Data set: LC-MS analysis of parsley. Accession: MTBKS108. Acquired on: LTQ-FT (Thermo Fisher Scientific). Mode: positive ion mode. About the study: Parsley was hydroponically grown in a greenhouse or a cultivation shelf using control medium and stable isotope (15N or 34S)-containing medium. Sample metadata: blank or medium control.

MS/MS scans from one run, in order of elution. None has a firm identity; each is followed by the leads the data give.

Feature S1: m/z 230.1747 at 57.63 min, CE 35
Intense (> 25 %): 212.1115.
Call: Ion formula probably C12H24NO3+. Much of the strong signal is not assigned to this ion.

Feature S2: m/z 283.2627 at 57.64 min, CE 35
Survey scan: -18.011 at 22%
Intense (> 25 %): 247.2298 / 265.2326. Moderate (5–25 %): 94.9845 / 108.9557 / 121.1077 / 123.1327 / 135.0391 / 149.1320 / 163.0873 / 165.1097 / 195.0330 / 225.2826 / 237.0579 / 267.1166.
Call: Ion formula probably C18H35O2+. A better scan would help confirm this. Much of the strong signal is not assigned to this ion.

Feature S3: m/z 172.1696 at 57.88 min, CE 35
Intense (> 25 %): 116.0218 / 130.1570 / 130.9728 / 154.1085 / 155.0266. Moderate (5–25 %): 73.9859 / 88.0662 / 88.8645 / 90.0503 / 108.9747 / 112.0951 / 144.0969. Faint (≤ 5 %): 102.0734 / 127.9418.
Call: Ion formula probably C10H22NO+. Much of the strong signal is not assigned to this ion.
